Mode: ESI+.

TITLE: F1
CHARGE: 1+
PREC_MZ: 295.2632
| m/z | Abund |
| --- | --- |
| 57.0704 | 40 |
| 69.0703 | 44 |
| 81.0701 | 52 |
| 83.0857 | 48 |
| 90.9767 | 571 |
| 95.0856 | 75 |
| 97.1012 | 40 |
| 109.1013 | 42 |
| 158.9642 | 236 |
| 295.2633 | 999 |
Composition C19H35O2+; not identified further. This scan alone may not settle the call. Eluted at 6.1 min.

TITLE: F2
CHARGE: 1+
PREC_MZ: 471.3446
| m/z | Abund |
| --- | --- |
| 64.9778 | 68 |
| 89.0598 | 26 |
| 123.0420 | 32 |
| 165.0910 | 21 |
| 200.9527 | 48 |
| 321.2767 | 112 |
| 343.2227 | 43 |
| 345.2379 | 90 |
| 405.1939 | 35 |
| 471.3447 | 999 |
Small ions: 89.0598 C4H9O2+. Possible markers: 89.0598 (polyethylene glycol unit). Formula: undetermined. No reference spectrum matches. Eluted at 6.1 min.

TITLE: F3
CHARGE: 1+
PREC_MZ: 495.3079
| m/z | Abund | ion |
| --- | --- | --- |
| 67.0546 | 62 | C5H7+ |
| 81.0700 | 144 | C6H9+ |
| 91.8894 | 73 |  |
| 95.0856 | 87 | C7H11+ |
| 98.9842 | 749 | H4O4P+ |
| 109.1014 | 87 | C8H13+ |
| 155.0106 | 999 | C3H8O5P+ |
| 173.0212 | 222 | C3H10O6P+ |
| 229.0472 | 112 | C6H14O7P+ |
| 343.2227 | 67 |  |
Ion C24H48O8P+, likely [M+H]+ of C24H47O8P; structure open. Confidence 0.98. Eluted at 6.2 min.

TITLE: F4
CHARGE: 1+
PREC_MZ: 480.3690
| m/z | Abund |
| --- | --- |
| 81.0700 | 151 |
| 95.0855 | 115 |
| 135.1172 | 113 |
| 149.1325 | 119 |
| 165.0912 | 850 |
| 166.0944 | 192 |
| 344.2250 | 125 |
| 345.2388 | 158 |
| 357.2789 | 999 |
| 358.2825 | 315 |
Best ion formula, uncertain: C28H50NO5+. Some main peaks are unassigned, so the spectrum may be mixed. Eluted at 6.2 min.

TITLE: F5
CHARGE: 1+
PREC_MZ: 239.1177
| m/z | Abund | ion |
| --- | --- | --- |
| 89.0597 | 82 |  |
| 90.9767 | 293 |  |
| 118.0653 | 88 | C8H8N+ |
| 123.0807 | 85 | C8H11O+ |
| 133.0861 | 57 |  |
| 146.0603 | 218 | C9H8NO+ (loss of C6H7N) |
| 147.0682 | 255 | C9H9NO+• |
| 198.0919 | 84 | C13H12NO+ (loss of C2H3N) |
| 211.1236 | 55 | C14H15N2+ (loss of CO) |
| 239.1181 | 999 | C15H15N2O+ precursor |
Ion C15H15N2O+, likely [M+H]+ of C15H14N2O; structure open. This scan alone may not settle the call. Confidence 0.73. Eluted at 6.2 min.

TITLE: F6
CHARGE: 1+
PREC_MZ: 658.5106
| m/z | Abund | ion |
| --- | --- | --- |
| 87.0441 | 69 | C4H7O2+ |
| 89.0598 | 999 | C4H9O2+ |
| 131.0704 | 46 | C6H11O3+ |
| 133.0863 | 476 | C6H13O3+ |
| 134.0898 | 54 |  |
| 177.1122 | 131 | C8H17O4+ |
| 313.6864 | 43 |  |
| 339.9925 | 49 |  |
| 465.0799 | 42 |  |
| 465.9113 | 39 |  |
Ion C33H72NO11+, likely [M+NH4]+ of C33H68O11; structure open. Likely class: Organooxygen compounds. Confidence 0.76. Eluted at 6.2 min.
Possible structures for C33H68O11 [M+NH4]+ (probability): C13-Alcohol-10-ethoxylate, CCCCCCCCCCCCCOCCOCCOCCOCCOCCOCCOCCOCCOCCOCCO, p=0.23 | CCCCCCCCCCCC(C)OCCOCCOCCOCCOCCOCCOCCOCCOCCOCCO, p=0.20 | CC(C)CCCCCCCCCCOCCOCCOCCOCCOCCOCCOCCOCCOCCOCCO, p=0.05 | not listed, p=0.52

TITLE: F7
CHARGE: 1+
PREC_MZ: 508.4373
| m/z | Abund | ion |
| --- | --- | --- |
| 89.0599 | 124 |  |
| 90.9767 | 147 |  |
| 91.8895 | 130 |  |
| 123.1170 | 131 | C9H15+ |
| 158.9639 | 115 |  |
| 165.0912 | 999 | C10H13O2+ |
| 166.0948 | 114 |  |
| 372.2114 | 125 |  |
| 485.1077 | 103 |  |
| 495.3992 | 90 |  |
Best ion formula, uncertain: C31H58NO4+. This scan alone may not settle the call. Confidence 0.70. Eluted at 6.2 min.

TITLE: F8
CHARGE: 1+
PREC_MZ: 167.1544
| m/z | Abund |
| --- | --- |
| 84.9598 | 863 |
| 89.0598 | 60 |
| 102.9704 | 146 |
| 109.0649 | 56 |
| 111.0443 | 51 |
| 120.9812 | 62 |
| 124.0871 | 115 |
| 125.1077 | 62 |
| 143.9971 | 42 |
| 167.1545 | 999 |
Best ion formula, uncertain: C10H19N2+. The call may need more than this one scan. Some main peaks are unassigned, so the spectrum may be mixed. Eluted at 6.2 min.

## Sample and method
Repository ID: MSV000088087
